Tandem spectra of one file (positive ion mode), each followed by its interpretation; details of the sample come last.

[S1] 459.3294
{"mz_values": [81.0703, 89.0597, 91.0543, 93.0702, 95.0860, 105.0701, 107.0858, 109.1015, 119.0855, 121.0651, 133.0862, 133.1014, 135.0810, 145.1013, 163.0756, 316.1851, 447.3500, 459.3306], "intensity_values": [5, 7, 2, 5, 6, 4, 6, 7, 14, 8, 6, 4, 4, 2, 6, 4, 2, 100], "annotation": ["C6H9+", "C4H9O2+", "C7H7+", "C7H9+", "C7H11+", "C8H9+", "C8H11+", "C8H13+", "C9H11+", "C8H9O+", "C6H13O3+", "C10H13+", "C9H11O+", "C11H13+", "C10H11O2+", "", "", "C23H48NaO7+ precursor"]}
-> Tentatively CCCCCCCCCCCOCCOCCOCCOCCOCCOCCO or a related isomer (C23H48O7, [M+Na]+). Likely class: Organooxygen compounds. Another ion of the same compound would help confirm this. Confidence 0.55. It comes off at 10.6 min.

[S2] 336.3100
{"mz_values": [81.0701, 83.0856, 85.1013, 86.1046, 89.0598, 95.0855, 97.1014, 99.1169, 107.0703, 109.1011, 121.1012, 133.0859, 151.0966, 152.1000, 262.1887, 295.2078, 319.2843, 320.2869], "intensity_values": [5, 4, 49, 4, 71, 6, 4, 7, 5, 7, 4, 23, 100, 8, 4, 13, 19, 5], "annotation": ["C6H9+", "", "C6H13+", "", "", "C7H11+", "", "C7H15+", "C4H11O3+", "C8H13+", "", "", "C6H15O4+ loss of C12H27N", "", "", "", "C18H39O4+ loss of NH3", ""]}
-> Likely Triethylene Glycol Monododecyl Ether, CCCCCCCCCCCCOCCOCCOCCO or a close isomer (C18H38O4, [M+NH4]+). Likely class: Organooxygen compounds. Confidence 0.70. It comes off at 10.6 min.
Possible structures for C18H38O4 [M+NH4]+ (probability): Triethylene Glycol Monododecyl Ether, CCCCCCCCCCCCOCCOCCOCCO 0.70; 2-[2-[2-(10-methylundecoxy)ethoxy]ethoxy]ethanol, CC(C)CCCCCCCCCOCCOCCOCCO 0.06; 2-[2-[2-(3-methylundecoxy)ethoxy]ethoxy]ethanol, CCCCCCCCC(C)CCOCCOCCOCCO 0.05; 2-[2-[2-(9-methylundecoxy)ethoxy]ethoxy]ethanol, CCC(C)CCCCCCCCOCCOCCOCCO 0.04; 2-[2-[2-(5-methylundecoxy)ethoxy]ethoxy]ethanol, CCCCCCC(C)CCCCOCCOCCOCCO 0.03; none of these 0.12

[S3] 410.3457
{"mz_values": [83.0857, 85.1013, 87.0443, 89.0598, 90.0634, 95.0856, 107.0857, 109.1014, 119.0857, 133.0860, 134.0895, 151.0971, 177.1126, 195.1223, 239.1490, 240.1514, 393.3214, 394.3260], "intensity_values": [5, 16, 3, 100, 4, 6, 4, 4, 4, 64, 4, 4, 10, 4, 37, 5, 21, 6], "annotation": ["C6H11+", "C6H13+", "", "", "", "C7H11+", "", "", "", "", "", "C6H15O4+", "", "", "C10H23O6+ loss of C11H25N", "", "C21H45O6+ loss of NH3", ""]}
-> Tentatively 2-[2-[2-[2-(2-undecoxyethoxy)ethoxy]ethoxy]ethoxy]ethanol, CCCCCCCCCCCOCCOCCOCCOCCOCCO or a related isomer (C21H44O6, [M+NH4]+). Confidence 0.64. It comes off at 10.6 min.
Possible structures for C21H44O6 [M+NH4]+ (probability): 2-[2-[2-[2-(2-undecoxyethoxy)ethoxy]ethoxy]ethoxy]ethanol, CCCCCCCCCCCOCCOCCOCCOCCOCCO 0.64; CC(C)CCCCCCCCOCCOCCOCCOCCOCCO 0.05; none of these 0.31

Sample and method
Source given for the study: environmental samples
Mass spectrometer: Q Exactive
Preparation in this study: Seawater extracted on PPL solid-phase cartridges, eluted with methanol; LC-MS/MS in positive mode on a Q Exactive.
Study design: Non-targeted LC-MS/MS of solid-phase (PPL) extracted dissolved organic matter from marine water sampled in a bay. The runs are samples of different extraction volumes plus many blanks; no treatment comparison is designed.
Material: seawater dissolved organic matter
Extract: PPL solid-phase extraction
Method: positive mode
Data set: Marine DOM Hawaii K-Bay Survey
MassIVE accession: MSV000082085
